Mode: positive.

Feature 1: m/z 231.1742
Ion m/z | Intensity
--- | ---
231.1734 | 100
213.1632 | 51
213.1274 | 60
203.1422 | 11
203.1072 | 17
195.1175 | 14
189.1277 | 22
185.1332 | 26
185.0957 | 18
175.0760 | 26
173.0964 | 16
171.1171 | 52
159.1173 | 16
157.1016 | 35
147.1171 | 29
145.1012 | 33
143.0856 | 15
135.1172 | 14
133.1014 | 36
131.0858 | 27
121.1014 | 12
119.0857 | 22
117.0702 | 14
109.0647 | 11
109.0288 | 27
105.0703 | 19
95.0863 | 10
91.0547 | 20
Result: Neutral losses: H2O to 213.1632, C3H6 to 189.1277, C2H6O to 185.1332. Small ions: 171.1171 C13H15+, 159.1173 C12H15+, 157.1016 C12H13+, 147.1171 C11H15+, 145.1012 C11H13+, 143.0856 C11H11+, 135.1172 C10H15+, 133.1014 C10H13+, 131.0858 C10H11+, 121.1014 C9H13+, 119.0857 C9H11+, 117.0702 C9H9+, 105.0703 C8H9+, 95.0863 C7H11+, 91.0547 C7H7+. RT 559 s.

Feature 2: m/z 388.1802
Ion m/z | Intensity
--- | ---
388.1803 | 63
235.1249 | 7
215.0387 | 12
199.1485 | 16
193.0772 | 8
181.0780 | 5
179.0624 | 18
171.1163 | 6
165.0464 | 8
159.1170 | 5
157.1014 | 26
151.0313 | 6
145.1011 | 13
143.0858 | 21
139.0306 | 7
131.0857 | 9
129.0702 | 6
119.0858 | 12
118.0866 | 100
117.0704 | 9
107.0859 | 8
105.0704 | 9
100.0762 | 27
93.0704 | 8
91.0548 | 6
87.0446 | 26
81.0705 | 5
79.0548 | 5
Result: Small ions: 159.1170 C12H15+, 157.1014 C12H13+, 145.1011 C11H13+, 143.0858 C11H11+, 131.0857 C10H11+, 129.0702 C10H9+, 119.0858 C9H11+, 118.0866 C5H12NO2+, 117.0704 C9H9+, 107.0859 C8H11+, 105.0704 C8H9+, 100.0762 C5H10NO+, 93.0704 C7H9+, 91.0548 C7H7+, 87.0446 C4H7O2+, 79.0548 C6H7+. RT 564 s.

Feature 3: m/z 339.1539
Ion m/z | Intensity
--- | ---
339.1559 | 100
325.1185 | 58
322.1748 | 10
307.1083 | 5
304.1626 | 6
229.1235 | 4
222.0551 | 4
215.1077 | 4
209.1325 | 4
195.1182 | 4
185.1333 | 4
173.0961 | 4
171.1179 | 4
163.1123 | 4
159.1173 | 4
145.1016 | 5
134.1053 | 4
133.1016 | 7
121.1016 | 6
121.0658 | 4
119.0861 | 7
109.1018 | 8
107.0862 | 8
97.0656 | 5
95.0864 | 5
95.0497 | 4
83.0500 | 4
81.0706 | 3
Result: Small ions: 171.1179 C13H15+, 163.1123 C11H15O+, 159.1173 C12H15+, 145.1016 C11H13+, 133.1016 C10H13+, 121.1016 C9H13+, 121.0658 C8H9O+, 119.0861 C9H11+, 109.1018 C8H13+, 107.0862 C8H11+, 97.0656 C6H9O+, 95.0864 C7H11+, 95.0497 C6H7O+, 83.0500 C5H7O+, 81.0706 C6H9+. RT 577 s.

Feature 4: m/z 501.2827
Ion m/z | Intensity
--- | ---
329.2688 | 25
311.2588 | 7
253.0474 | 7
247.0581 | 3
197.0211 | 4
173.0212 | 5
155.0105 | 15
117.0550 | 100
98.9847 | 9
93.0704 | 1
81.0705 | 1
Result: Tentatively the lipid LPG 16:0;O (C22H45O10P, [M+H]+). RT 588 s.
Assigned peaks: m/z 329.2688 C19H37O4+; m/z 311.2588 C19H35O3+; m/z 253.0474 C8H14O7P+; m/z 197.0211 C5H10O6P+; m/z 173.0212 C3H10O6P+; m/z 155.0105 C3H8O5P+; m/z 117.0550 C5H9O3+; m/z 98.9847 H4O4P+

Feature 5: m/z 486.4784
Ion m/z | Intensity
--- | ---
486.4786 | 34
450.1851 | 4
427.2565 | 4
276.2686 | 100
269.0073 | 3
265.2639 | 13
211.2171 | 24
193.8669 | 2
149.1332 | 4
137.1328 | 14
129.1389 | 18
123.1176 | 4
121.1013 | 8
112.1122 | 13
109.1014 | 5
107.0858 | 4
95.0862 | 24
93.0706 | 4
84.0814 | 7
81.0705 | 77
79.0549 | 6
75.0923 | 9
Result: Ion C32H60N3+, likely [M+H]+ of C32H59N3; structure open. RT 590 s.
Possible structures for C32H59N3 [M+H]+ (probability): CC(C)=CCCC(C)=CCCC(C)=CCNCCCCNCCCNCC=C(C)CCC=C(C)C (in silico) (0.07); CC(C)=CCCC(C)=CCCC(C)=CCNCCCCN(CC=C(C)CCC=C(C)C)CCCN (in silico) (0.03); other (0.90)
Assigned peaks: m/z 486.4786 C32H60N3+ precursor; m/z 276.2686 C19H34N+; m/z 265.2639 C17H33N2+; m/z 211.2171 C13H27N2+; m/z 137.1328 C10H17+; m/z 129.1389 C7H17N2+; m/z 121.1013 C9H13+; m/z 112.1122 C7H14N+; m/z 109.1014 C8H13+; m/z 107.0858 C8H11+; m/z 95.0862 C7H11+; m/z 93.0706 C7H9+; m/z 84.0814 C5H10N+; m/z 81.0705 C6H9+; m/z 79.0549 C6H7+; m/z 75.0923 C3H11N2+

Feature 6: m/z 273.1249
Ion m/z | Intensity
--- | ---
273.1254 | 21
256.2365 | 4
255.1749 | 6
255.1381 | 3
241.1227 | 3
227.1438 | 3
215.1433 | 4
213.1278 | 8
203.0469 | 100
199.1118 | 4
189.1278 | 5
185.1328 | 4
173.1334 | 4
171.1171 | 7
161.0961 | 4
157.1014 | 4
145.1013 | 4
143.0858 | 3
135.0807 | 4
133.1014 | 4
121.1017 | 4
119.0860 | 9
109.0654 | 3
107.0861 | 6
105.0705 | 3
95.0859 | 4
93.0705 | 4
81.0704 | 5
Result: Tentative formulas, best first: C13H22O4P+ (score 0.08, explains 74%). Small ions: 171.1171 C13H15+, 119.0860 C9H11+, 107.0861 C8H11+. RT 590 s.

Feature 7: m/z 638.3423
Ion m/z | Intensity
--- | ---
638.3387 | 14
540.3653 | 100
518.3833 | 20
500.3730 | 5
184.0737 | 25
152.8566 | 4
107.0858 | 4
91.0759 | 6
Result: Ion C31H54NNaO9P+, likely [M+Na]+ of C31H54NO9P; structure open. RT 602 s.

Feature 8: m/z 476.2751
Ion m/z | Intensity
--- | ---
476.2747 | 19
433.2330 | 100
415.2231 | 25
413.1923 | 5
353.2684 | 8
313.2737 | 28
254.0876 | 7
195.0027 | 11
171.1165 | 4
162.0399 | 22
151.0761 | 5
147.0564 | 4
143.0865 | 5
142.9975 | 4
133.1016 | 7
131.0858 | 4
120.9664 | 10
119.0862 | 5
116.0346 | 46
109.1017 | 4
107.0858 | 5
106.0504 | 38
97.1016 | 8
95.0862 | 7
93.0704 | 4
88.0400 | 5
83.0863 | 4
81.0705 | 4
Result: Tentatively the lipid LPE 16:0 (C21H44NO7P, [M+Na]+). RT 611 s.
Assigned peaks: m/z 476.2747 C21H44NNaO7P+ precursor; m/z 433.2330 C19H39NaO7P+ (loss of C2H5N); m/z 415.2231 C19H37NaO6P+ (loss of C2H7NO); m/z 353.2684 C19H38NaO4+; m/z 313.2737 C19H37O3+; m/z 195.0027 C3H9NaO6P+; m/z 171.1165 C13H15+; m/z 151.0761 C9H11O2+; m/z 143.0865 C11H11+; m/z 133.1016 C10H13+; m/z 131.0858 C10H11+; m/z 119.0862 C9H11+; m/z 116.0346 C4H6NO3+; m/z 109.1017 C8H13+; m/z 107.0858 C8H11+; m/z 106.0504 C3H8NO3+; m/z 97.1016 C7H13+; m/z 95.0862 C7H11+; m/z 93.0704 C7H9+; m/z 88.0400 C3H6NO2+; m/z 83.0863 C6H11+; m/z 81.0705 C6H9+

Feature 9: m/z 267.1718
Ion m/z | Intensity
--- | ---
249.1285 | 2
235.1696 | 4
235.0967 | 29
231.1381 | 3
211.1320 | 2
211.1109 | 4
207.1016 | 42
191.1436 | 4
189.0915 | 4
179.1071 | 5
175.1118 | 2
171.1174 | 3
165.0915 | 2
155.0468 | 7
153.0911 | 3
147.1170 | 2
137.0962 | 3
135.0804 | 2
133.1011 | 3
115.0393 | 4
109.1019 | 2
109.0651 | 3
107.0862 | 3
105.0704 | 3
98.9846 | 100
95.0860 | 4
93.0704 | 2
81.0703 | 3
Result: Tentatively Tributyl phosphate, CCCCOP(=O)(OCCCC)OCCCC (C12H27O4P, [M+H]+). Likely class: Organic phosphoric acids and derivatives. RT 614 s.
Possible structures for C12H27O4P [M+H]+ (probability): Tributyl phosphate, CCCCOP(=O)(OCCCC)OCCCC (0.62); Triisobutyl phosphate, CC(C)COP(=O)(OCC(C)C)OCC(C)C (0.08); other (0.30)
Assigned peaks: m/z 211.1109 C8H20O4P+ (loss of C4H8); m/z 155.0468 C4H12O4P+; m/z 98.9846 H4O4P+

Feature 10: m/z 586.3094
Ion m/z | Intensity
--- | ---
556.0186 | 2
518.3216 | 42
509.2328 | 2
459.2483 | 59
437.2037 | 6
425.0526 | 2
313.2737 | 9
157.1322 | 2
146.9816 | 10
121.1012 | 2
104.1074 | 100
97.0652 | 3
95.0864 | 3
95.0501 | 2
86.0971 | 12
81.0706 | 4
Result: Small ions: 104.1074 C5H14NO+, 86.0971 C5H12N+. RT 614 s.

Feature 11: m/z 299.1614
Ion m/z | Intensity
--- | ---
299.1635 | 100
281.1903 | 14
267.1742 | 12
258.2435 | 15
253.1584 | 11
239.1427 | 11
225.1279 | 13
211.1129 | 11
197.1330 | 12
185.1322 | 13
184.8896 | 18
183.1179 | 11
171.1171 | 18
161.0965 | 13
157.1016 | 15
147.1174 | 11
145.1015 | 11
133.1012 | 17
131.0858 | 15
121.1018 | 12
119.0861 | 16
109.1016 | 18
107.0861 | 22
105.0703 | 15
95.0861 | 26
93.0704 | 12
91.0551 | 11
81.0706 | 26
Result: Best ion formula, uncertain: C17H24NaO3+. A better scan would help confirm this. RT 622 s.
Assigned peaks: m/z 299.1635 C17H24NaO3+ precursor; m/z 225.1279 C16H17O+ (loss of CH7NaO2); m/z 211.1129 C15H15O+ (loss of C2H9NaO2); m/z 197.1330 C15H17+; m/z 185.1322 C14H17+; m/z 183.1179 C14H15+; m/z 171.1171 C13H15+; m/z 161.0965 C11H13O+; m/z 157.1016 C12H13+; m/z 147.1174 C11H15+; m/z 145.1015 C11H13+; m/z 133.1012 C10H13+; m/z 131.0858 C10H11+; m/z 121.1018 C9H13+; m/z 119.0861 C9H11+; m/z 109.1016 C8H13+; m/z 107.0861 C8H11+; m/z 105.0703 C8H9+; m/z 95.0861 C7H11+; m/z 93.0704 C7H9+; m/z 91.0551 C7H7+; m/z 81.0706 C6H9+

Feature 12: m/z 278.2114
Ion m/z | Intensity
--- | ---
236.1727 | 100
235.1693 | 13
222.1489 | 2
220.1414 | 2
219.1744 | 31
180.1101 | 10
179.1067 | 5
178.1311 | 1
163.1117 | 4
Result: Best ion formula, uncertain: C17H28NO2+. RT 623 s.

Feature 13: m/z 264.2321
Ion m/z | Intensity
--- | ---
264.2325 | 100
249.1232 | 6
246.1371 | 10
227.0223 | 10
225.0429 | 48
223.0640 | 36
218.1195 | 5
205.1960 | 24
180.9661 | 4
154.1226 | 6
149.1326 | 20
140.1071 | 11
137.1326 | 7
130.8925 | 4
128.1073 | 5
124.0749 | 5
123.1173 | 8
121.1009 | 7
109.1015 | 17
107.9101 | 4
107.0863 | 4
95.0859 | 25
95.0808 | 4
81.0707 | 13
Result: Reads as siloxane background ion. RT 627 s.

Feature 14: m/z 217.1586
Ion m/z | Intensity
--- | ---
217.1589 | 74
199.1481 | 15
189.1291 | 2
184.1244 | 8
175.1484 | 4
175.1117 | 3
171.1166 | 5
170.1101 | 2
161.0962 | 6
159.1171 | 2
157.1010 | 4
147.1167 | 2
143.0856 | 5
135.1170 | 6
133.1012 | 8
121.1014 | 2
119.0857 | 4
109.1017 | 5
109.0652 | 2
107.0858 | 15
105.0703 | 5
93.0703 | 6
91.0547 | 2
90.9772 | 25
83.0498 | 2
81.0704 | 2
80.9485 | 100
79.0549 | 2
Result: Ion formula C15H21O+; adduct and structure open. Much of the strong signal is not assigned to this ion. RT 630 s.

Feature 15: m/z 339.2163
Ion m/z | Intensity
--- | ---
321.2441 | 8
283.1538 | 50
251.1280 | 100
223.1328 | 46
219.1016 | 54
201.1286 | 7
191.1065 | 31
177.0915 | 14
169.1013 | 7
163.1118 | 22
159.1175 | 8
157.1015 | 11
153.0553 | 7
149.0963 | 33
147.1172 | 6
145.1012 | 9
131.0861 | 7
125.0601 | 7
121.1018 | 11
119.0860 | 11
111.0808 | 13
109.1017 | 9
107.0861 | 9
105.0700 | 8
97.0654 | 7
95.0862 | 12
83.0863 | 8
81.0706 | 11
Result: Ion C19H31O5+, likely [M+H]+ of C19H30O5; structure open. RT 635 s.
Assigned peaks: m/z 251.1280 C14H19O4+ (loss of C5H12O); m/z 223.1328 C13H19O3+; m/z 191.1065 C12H15O2+; m/z 177.0915 C11H13O2+; m/z 169.1013 C13H13+; m/z 163.1118 C11H15O+; m/z 159.1175 C12H15+; m/z 157.1015 C12H13+; m/z 153.0553 C8H9O3+; m/z 149.0963 C10H13O+; m/z 147.1172 C11H15+; m/z 145.1012 C11H13+; m/z 131.0861 C10H11+; m/z 125.0601 C7H9O2+; m/z 121.1018 C9H13+; m/z 119.0860 C9H11+; m/z 111.0808 C7H11O+; m/z 109.1017 C8H13+; m/z 107.0861 C8H11+; m/z 105.0700 C8H9+; m/z 97.0654 C6H9O+; m/z 95.0862 C7H11+; m/z 83.0863 C6H11+; m/z 81.0706 C6H9+

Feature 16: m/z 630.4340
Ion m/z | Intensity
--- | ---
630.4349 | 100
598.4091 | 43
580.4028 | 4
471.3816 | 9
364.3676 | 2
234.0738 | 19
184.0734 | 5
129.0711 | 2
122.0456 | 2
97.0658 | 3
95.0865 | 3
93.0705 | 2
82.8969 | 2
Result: Best ion formula, uncertain: C35H61NNaO7+. RT 635 s.
Assigned peaks: m/z 630.4349 C35H61NNaO7+ precursor; m/z 598.4091 C34H57NNaO6+ (loss of CH4O); m/z 471.3816 C29H52NaO3+; m/z 234.0738 C10H13NNaO4+; m/z 184.0734 C10H11NNaO+; m/z 129.0711 C10H9+; m/z 122.0456 C3H8NO4+; m/z 97.0658 C6H9O+; m/z 95.0865 C7H11+; m/z 93.0705 C7H9+

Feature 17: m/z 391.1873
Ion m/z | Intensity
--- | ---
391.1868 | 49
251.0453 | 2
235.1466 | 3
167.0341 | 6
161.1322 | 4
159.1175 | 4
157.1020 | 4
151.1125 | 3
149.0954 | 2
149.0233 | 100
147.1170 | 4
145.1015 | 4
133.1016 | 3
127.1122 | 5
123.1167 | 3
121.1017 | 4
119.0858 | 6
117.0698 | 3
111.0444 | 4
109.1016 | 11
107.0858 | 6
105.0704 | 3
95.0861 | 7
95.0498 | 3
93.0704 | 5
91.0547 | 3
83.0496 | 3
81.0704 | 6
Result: Tentative formulas, best first: C18H32O7P+ (score 0.13, explains 96%). Small ions: 119.0858 C9H11+, 109.1016 C8H13+, 107.0858 C8H11+, 95.0861 C7H11+, 81.0704 C6H9+. RT 645 s.

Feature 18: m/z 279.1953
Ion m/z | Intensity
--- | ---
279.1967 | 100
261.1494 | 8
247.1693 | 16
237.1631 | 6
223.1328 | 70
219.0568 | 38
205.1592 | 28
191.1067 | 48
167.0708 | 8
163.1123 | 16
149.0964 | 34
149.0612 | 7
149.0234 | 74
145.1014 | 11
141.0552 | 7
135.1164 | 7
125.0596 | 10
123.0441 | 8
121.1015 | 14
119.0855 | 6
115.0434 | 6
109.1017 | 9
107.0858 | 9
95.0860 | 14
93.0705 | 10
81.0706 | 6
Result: Ion C17H27O3+, likely [M+H]+ of C17H26O3; structure open. RT 655 s.
Assigned peaks: m/z 279.1967 C17H27O3+ precursor; m/z 247.1693 C16H23O2+ (loss of CH4O); m/z 223.1328 C13H19O3+ (loss of C4H8); m/z 205.1592 C14H21O+ (loss of C3H6O2); m/z 191.1067 C12H15O2+ (loss of C5H12O); m/z 167.0708 C9H11O3+; m/z 163.1123 C11H15O+; m/z 149.0964 C10H13O+; m/z 145.1014 C11H13+; m/z 141.0552 C7H9O3+; m/z 135.1164 C10H15+; m/z 125.0596 C7H9O2+; m/z 123.0441 C7H7O2+; m/z 121.1015 C9H13+; m/z 119.0855 C9H11+; m/z 109.1017 C8H13+; m/z 107.0858 C8H11+; m/z 95.0860 C7H11+; m/z 93.0705 C7H9+; m/z 81.0706 C6H9+

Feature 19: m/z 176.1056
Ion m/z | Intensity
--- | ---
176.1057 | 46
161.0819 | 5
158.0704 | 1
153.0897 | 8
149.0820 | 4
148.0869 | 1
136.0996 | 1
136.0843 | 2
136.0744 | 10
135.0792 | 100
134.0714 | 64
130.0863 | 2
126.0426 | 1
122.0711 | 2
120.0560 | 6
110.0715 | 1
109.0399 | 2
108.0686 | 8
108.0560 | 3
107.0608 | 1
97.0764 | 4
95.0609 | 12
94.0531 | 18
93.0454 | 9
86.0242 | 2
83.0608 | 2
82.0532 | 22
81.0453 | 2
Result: Small ions: 134.0714 C7H8N3+, 120.0560 C6H6N3+. RT 655 s.

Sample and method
Source given for the study: environmental samples
Acquired on: Q Exactive
Preparation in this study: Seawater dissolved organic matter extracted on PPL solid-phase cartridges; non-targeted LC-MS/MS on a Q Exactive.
Extract: PPL solid-phase extraction
Material: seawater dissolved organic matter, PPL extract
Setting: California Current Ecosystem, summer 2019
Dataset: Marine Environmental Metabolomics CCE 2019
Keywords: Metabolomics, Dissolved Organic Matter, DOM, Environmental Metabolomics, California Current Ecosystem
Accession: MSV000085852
